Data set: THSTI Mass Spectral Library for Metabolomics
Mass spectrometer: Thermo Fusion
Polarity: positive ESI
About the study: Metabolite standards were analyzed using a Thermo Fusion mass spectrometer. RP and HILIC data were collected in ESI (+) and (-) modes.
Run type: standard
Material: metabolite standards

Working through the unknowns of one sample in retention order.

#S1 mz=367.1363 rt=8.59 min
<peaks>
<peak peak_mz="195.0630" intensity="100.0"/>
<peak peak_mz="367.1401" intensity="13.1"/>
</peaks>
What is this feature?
Best ion formula, uncertain: C16H24NaO8+. This ion alone may not settle the call.

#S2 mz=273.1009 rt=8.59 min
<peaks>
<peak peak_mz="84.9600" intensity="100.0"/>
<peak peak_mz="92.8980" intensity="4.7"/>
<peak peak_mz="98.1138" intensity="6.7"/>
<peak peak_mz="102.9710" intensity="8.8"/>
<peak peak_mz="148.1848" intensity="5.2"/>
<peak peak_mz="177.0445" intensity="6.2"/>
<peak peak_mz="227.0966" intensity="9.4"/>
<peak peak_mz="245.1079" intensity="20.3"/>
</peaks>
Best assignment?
Likely calcium adduct ion: CaC11H21O5+.

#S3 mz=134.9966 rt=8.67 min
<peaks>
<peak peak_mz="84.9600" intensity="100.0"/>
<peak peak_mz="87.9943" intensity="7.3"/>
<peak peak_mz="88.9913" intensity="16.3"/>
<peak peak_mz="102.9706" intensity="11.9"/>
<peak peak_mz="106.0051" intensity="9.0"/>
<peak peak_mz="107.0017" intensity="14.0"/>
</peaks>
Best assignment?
Likely calcium adduct ion: CaC2H7O4+.

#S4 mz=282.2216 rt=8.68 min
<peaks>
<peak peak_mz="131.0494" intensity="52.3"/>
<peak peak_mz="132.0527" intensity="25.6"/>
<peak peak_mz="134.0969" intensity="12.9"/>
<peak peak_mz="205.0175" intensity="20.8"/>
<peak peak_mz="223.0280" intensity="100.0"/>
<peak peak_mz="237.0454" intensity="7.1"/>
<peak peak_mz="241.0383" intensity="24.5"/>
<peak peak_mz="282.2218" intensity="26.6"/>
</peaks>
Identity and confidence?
Ion formula C20H28N+; adduct and structure open. A better scan would help confirm this. Some main peaks are unassigned, so the spectrum may be mixed.

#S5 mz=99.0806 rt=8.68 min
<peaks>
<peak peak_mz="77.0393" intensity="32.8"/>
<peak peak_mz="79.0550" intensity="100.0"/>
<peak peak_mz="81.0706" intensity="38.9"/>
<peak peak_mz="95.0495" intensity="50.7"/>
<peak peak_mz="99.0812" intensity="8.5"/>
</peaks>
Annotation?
C6H11O+; most likely C6H10O as [M+H]+. No structure assigned.

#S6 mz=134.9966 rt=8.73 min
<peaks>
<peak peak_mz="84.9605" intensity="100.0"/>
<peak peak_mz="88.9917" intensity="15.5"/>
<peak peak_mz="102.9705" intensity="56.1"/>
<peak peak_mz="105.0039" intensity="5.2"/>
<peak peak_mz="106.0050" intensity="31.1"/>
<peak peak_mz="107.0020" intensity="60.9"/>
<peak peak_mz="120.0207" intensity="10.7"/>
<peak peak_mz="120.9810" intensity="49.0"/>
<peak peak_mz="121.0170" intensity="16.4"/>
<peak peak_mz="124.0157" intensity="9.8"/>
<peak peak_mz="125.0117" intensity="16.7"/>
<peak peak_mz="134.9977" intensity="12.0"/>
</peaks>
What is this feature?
Likely calcium adduct ion: CaC2H7O4+.

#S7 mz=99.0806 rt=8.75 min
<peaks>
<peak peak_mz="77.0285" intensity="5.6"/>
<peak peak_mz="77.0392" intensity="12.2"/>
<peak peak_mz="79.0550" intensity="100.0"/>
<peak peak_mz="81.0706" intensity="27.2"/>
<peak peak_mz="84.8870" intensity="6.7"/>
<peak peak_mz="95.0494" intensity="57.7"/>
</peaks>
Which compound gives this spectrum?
C6H11O+; most likely C6H10O as [M+H]+. No structure assigned.

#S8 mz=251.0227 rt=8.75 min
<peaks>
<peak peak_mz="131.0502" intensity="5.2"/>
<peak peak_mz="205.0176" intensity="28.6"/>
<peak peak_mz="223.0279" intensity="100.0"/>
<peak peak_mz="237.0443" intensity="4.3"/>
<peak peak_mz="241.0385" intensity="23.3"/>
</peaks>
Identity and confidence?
Likely metal adduct ion.

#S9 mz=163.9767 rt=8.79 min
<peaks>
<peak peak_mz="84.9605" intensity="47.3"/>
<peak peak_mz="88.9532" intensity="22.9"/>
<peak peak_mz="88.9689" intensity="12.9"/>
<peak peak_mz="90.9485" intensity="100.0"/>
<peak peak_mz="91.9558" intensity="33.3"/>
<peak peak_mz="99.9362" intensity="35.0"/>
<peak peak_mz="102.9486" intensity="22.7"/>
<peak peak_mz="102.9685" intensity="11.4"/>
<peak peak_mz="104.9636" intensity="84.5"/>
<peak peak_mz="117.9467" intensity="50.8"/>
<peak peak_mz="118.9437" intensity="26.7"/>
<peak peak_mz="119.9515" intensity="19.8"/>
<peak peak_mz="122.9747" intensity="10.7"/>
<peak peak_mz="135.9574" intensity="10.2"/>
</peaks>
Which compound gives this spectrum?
Likely inorganic or metal-containing ion.

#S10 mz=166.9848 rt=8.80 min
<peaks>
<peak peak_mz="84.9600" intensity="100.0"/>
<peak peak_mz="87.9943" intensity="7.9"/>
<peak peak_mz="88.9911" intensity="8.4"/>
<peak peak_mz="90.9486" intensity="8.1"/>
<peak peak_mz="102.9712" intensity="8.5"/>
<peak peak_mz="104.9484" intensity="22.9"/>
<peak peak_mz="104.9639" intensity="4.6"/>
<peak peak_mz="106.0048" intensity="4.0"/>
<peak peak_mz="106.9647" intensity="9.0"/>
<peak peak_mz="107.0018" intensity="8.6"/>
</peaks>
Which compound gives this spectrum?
Likely inorganic or metal-containing ion.

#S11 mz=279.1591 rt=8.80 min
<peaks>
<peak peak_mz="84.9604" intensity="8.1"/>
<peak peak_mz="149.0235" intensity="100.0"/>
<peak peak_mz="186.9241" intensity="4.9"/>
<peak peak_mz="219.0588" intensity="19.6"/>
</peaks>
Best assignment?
C16H23O4+; most likely C16H22O4 as [M+H]+. No structure assigned. Likely class: Benzene and substituted derivatives.
Fragment ions: 149.0235 = C8H5O3+
Structure candidates for C16H22O4 [M+H]+, most likely first: 30% Dibutyl phthalate, CCCCOC(=O)c1ccccc1C(=O)OCCCC | 8% Diisobutyl phthalate, CC(C)COC(=O)c1ccccc1C(=O)OCC(C)C | 62% other

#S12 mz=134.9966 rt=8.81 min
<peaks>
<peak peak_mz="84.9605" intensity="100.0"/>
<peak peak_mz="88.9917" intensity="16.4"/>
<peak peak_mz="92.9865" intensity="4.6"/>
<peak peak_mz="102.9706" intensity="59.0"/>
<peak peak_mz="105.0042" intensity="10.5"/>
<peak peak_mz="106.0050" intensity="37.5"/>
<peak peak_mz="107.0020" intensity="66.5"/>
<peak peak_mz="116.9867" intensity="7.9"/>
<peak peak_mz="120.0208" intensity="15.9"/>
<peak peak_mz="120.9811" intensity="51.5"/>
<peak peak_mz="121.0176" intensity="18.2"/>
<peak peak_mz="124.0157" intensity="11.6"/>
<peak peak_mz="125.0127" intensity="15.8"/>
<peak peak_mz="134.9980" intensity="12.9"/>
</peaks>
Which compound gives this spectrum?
Likely calcium adduct ion: CaC2H7O4+.

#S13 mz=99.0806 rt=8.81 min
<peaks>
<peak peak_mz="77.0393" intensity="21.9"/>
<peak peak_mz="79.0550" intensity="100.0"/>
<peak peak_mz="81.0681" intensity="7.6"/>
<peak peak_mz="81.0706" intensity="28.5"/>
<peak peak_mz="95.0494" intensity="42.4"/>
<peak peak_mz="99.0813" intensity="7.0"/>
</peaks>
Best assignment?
C6H11O+; most likely C6H10O as [M+H]+. No structure assigned.

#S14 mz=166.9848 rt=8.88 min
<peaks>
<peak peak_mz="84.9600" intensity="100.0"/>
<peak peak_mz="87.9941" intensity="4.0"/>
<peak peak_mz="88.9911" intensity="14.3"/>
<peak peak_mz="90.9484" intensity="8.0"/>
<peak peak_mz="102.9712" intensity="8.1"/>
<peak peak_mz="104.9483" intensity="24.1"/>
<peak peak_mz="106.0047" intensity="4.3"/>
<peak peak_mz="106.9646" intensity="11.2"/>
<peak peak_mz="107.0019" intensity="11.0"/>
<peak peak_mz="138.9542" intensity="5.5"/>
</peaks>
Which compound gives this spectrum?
Likely inorganic or metal-containing ion.

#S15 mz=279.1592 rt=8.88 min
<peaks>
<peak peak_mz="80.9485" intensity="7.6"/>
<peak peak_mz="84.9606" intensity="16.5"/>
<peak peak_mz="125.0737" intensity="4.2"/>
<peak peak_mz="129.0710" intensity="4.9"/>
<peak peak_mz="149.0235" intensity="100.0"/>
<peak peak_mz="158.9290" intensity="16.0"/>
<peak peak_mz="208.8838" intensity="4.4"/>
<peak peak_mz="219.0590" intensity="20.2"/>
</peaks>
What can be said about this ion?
C16H23O4+; most likely C16H22O4 as [M+H]+. No structure assigned. Likely class: Benzene and substituted derivatives.
Fragment ions: 129.0710 = C10H9+ | 149.0235 = C8H5O3+
Structure candidates for C16H22O4 [M+H]+, most likely first: 30% Dibutyl phthalate, CCCCOC(=O)c1ccccc1C(=O)OCCCC | 8% Diisobutyl phthalate, CC(C)COC(=O)c1ccccc1C(=O)OCC(C)C | 62% other
